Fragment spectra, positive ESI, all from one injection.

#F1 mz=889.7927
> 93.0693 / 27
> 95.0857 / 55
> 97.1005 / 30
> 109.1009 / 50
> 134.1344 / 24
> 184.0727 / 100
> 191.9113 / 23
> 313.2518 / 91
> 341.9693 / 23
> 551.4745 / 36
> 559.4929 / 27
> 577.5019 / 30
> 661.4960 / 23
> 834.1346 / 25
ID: Small ions: 109.1009 C8H13+, 97.1005 C7H13+, 95.0857 C7H11+, 93.0693 C7H9+. Retention time: 4210 s.

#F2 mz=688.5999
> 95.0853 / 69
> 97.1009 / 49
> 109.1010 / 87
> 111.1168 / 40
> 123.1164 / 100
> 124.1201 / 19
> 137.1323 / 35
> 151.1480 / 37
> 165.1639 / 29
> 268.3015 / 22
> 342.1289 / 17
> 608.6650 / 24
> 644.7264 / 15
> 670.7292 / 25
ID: Tentative composition C47H78NO2+. Retention time: 4240 s.
Peak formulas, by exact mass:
165.1639 C12H21+
151.1480 C11H19+
137.1323 C10H17+
123.1164 C9H15+
111.1168 C8H15+
109.1010 C8H13+
97.1009 C7H13+
95.0853 C7H11+

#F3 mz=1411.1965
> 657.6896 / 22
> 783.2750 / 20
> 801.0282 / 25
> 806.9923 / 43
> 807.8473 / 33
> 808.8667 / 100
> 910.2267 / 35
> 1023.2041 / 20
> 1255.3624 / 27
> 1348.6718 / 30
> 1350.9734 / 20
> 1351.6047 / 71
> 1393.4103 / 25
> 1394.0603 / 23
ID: Tentative composition C98H156NO4+. This ion alone may not settle the call. Some main peaks are unassigned, so the spectrum may be mixed. Retention time: 4266 s.

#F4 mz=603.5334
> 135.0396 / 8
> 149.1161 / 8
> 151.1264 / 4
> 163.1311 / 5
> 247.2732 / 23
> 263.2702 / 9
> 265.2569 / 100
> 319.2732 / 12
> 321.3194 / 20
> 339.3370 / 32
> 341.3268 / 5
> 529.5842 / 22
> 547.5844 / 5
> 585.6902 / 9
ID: Tentative composition C39H71O4+. Some main peaks are unassigned, so the spectrum may be mixed. Retention time: 4260 s.

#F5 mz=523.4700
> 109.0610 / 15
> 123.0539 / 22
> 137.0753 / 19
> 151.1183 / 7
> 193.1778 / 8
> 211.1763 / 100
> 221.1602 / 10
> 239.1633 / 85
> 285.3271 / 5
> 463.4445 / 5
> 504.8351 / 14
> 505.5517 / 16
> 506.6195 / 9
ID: The ion is C33H63O4+. A better scan would help confirm this. Retention time: 4207 s.

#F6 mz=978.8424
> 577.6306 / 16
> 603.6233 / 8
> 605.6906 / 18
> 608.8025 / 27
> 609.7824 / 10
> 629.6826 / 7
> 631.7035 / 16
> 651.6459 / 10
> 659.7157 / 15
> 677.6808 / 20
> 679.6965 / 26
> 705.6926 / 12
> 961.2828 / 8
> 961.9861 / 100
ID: Tentative composition C63H112NO6+. A better scan would help confirm this. Retention time: 4257 s.

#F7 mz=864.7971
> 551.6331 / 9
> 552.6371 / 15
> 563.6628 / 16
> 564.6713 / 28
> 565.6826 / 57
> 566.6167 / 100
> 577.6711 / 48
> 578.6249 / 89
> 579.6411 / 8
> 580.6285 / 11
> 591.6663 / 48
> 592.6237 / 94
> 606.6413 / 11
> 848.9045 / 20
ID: Tentative composition C54H106NO6+. Retention time: 4263 s.

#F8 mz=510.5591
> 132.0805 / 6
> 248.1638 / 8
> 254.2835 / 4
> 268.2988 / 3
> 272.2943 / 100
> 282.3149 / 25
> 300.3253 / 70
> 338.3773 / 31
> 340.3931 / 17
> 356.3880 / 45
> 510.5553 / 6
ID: C34H72NO+; most likely C34H72NO as [M]+. No structure assigned. Retention time: 4256 s.
Peak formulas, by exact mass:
510.5553 precursor
356.3880 C23H50NO+
340.3931 C23H50N+
338.3773 C23H48N+
300.3253 C19H42NO+
282.3149 C19H40N+
272.2943 C17H38NO+
Candidates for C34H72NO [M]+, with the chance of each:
CCCCCCCCCCCCCCCCC[N+](CCO)(CCCC)CCCCCCCCCCC (in silico) (0.14)
something else (0.86)

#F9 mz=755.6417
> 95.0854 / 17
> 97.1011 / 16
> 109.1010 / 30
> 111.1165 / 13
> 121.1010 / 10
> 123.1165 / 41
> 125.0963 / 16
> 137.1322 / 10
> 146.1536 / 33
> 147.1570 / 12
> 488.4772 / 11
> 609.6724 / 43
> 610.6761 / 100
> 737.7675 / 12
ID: Small ions: 146.1536 C8H20NO+, 137.1322 C10H17+, 125.0963 C8H13O+, 123.1165 C9H15+, 121.1010 C9H13+, 111.1165 C8H15+, 109.1010 C8H13+, 97.1011 C7H13+, 95.0854 C7H11+. Retention time: 4274 s.

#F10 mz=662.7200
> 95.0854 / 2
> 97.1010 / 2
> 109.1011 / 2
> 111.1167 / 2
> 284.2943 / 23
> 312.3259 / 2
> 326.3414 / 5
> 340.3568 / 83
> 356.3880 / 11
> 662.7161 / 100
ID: Tentative composition C45H92NO+. Retention time: 4225 s.
Peak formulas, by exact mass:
662.7161 precursor
356.3880 C23H50NO+
340.3568 C22H46NO+
326.3414 C21H44NO+
284.2943 C18H38NO+
Candidates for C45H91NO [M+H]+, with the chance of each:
CCCCCCCCCCCCCCCCCCCCCCCNC(=O)CCCCCCCCCCCCCCCCCCCCC (in silico) (0.17)
something else (0.83)

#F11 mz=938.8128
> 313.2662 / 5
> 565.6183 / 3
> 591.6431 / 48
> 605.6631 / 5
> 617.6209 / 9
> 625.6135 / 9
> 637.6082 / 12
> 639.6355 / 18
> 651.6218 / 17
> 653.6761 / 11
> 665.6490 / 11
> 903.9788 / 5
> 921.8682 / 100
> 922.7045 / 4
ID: Tentative composition C60H108NO6+. Retention time: 4231 s.

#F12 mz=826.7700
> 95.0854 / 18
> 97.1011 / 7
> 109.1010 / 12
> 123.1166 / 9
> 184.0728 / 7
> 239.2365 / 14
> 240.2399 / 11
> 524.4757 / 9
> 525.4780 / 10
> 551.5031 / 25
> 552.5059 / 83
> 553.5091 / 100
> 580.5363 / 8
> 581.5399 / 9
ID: Small ions: 123.1166 C9H15+, 109.1010 C8H13+, 97.1011 C7H13+, 95.0854 C7H11+. Retention time: 4245 s.

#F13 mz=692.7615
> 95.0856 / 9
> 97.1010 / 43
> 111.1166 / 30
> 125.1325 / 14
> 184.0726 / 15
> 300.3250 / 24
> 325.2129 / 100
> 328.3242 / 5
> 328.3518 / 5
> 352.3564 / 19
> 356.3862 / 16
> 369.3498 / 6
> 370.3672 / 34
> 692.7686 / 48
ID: Reads as inorganic or metal-containing ion. A better scan would help confirm this. Retention time: 4249 s.

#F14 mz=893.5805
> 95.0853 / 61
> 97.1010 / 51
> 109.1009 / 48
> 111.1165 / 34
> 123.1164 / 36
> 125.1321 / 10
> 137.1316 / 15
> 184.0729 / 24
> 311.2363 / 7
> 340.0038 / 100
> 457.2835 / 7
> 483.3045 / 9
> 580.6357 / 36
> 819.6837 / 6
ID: Small ions: 137.1316 C10H17+, 125.1321 C9H17+, 123.1164 C9H15+, 111.1165 C8H15+, 109.1009 C8H13+, 97.1010 C7H13+, 95.0853 C7H11+. Retention time: 4211 s.

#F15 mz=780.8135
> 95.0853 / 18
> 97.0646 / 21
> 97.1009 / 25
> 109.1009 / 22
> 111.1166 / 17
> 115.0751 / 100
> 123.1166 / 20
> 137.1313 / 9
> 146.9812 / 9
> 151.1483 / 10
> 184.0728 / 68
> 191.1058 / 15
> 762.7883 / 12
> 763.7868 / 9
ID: Small ions: 151.1483 C11H19+, 123.1166 C9H15+, 111.1166 C8H15+, 109.1009 C8H13+, 97.1009 C7H13+, 95.0853 C7H11+. Retention time: 4219 s.

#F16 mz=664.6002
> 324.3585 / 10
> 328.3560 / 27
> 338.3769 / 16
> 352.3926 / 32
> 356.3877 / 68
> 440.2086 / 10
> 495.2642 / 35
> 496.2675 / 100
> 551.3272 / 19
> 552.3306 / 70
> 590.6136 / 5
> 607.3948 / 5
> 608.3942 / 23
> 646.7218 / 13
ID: Tentative composition C45H78NO2+. A better scan would help confirm this. Retention time: 4278 s.

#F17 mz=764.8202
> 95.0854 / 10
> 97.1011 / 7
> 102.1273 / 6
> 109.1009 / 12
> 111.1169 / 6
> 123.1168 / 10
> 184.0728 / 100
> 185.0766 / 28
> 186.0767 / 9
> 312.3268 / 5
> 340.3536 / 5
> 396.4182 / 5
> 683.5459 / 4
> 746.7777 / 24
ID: Small ions: 123.1168 C9H15+, 111.1169 C8H15+, 109.1009 C8H13+, 102.1273 C6H16N+, 97.1011 C7H13+, 95.0854 C7H11+. Retention time: 4224 s.

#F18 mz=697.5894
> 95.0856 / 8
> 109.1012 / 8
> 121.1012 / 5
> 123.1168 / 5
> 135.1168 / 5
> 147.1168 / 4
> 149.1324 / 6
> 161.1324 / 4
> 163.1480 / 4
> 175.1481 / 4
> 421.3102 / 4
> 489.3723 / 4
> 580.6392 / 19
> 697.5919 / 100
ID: Small ions: 163.1480 C12H19+, 161.1324 C12H17+, 149.1324 C11H17+, 147.1168 C11H15+, 135.1168 C10H15+, 123.1168 C9H15+, 121.1012 C9H13+, 109.1012 C8H13+, 95.0856 C7H11+. Retention time: 4268 s.

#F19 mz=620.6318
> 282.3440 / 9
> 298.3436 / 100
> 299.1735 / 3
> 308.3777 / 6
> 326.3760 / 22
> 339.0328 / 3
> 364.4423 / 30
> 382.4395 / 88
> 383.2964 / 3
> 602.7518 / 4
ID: The ion is C41H82NO2+. A better scan would help confirm this. Retention time: 4218 s.

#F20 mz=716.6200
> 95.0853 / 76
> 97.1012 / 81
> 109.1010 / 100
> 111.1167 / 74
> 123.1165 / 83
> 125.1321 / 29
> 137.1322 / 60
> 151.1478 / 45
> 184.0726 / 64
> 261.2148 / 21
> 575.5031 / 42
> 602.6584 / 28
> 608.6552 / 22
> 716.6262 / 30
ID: Small ions: 151.1478 C11H19+, 137.1322 C10H17+, 125.1321 C9H17+, 123.1165 C9H15+, 111.1167 C8H15+, 109.1010 C8H13+, 97.1012 C7H13+, 95.0853 C7H11+. Retention time: 4261 s.

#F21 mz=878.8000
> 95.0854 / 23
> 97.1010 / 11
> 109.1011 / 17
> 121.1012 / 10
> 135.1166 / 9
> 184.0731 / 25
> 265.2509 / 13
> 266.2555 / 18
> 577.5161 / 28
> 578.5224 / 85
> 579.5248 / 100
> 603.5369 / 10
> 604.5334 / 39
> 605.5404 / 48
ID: Small ions: 135.1166 C10H15+, 121.1012 C9H13+, 109.1011 C8H13+, 97.1010 C7H13+, 95.0854 C7H11+. Retention time: 4246 s.

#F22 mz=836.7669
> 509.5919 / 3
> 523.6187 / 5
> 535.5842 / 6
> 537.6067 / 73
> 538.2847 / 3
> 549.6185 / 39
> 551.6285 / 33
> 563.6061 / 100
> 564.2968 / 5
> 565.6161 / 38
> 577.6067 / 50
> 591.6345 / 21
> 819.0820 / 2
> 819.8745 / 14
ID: The ion is C52H102NO6+. A better scan would help confirm this. Retention time: 4219 s.

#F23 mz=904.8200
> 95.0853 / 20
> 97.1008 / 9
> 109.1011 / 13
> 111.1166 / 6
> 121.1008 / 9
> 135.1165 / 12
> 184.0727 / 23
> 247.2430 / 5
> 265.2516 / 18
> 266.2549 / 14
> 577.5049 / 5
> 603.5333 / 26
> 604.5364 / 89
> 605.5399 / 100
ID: Tentative composition C57H108NO6+. What was isolated is the M+2 isotope of that ion. Retention time: 4251 s.

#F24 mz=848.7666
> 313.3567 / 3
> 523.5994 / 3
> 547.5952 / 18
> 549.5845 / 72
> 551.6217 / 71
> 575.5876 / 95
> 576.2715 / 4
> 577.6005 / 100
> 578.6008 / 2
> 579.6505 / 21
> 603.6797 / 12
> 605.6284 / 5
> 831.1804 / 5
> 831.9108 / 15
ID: The ion is C53H102NO6+. A better scan would help confirm this. Retention time: 4228 s.

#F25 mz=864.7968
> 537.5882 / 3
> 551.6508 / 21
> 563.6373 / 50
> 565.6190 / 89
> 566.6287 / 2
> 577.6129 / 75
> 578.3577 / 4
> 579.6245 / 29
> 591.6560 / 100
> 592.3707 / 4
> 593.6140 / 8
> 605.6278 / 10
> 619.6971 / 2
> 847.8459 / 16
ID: Tentative composition C54H106NO6+. A better scan would help confirm this. Retention time: 4270 s.

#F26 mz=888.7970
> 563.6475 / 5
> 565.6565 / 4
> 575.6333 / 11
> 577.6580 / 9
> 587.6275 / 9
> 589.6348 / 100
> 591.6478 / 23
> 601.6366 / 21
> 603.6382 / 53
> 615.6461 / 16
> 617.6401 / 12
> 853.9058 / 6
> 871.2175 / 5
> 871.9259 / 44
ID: Tentative composition C56H106NO6+. Retention time: 4236 s.

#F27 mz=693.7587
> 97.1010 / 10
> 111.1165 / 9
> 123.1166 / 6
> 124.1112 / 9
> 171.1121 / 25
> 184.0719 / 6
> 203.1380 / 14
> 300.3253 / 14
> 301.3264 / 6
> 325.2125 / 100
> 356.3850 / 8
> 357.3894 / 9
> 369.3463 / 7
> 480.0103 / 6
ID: Small ions: 124.1112 C8H14N+, 123.1166 C9H15+, 111.1165 C8H15+, 97.1010 C7H13+. Retention time: 4237 s.

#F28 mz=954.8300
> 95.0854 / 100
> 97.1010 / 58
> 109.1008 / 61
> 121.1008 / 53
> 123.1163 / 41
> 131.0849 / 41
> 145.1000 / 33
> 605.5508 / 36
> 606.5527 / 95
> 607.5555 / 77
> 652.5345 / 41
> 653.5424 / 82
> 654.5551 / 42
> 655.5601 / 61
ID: Small ions: 145.1000 C11H13+, 131.0849 C10H11+, 123.1163 C9H15+, 121.1008 C9H13+, 109.1008 C8H13+, 97.1010 C7H13+, 95.0854 C7H11+. Retention time: 4252 s.

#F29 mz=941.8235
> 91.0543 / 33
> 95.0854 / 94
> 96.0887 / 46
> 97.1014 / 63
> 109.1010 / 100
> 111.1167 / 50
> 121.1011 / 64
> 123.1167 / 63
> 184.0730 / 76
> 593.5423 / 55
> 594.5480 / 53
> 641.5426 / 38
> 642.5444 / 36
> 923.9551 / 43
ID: Small ions: 123.1167 C9H15+, 121.1011 C9H13+, 111.1167 C8H15+, 109.1010 C8H13+, 97.1014 C7H13+, 95.0854 C7H11+, 91.0543 C7H7+. Possible markers: 91.0543 (benzyl or tropylium). Retention time: 4226 s.

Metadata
Source: Homo sapiens
Acquired on: LTQ Orbitrap Velos
Study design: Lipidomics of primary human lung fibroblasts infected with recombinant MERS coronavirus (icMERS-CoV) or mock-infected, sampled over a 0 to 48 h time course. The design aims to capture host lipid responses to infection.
Run details: material: primary lung fibroblasts; time: 48 h; treatment: icMERS-CoV infection; method: lipidomics LC-MS/MS, HSST3 column, positive mode
Study: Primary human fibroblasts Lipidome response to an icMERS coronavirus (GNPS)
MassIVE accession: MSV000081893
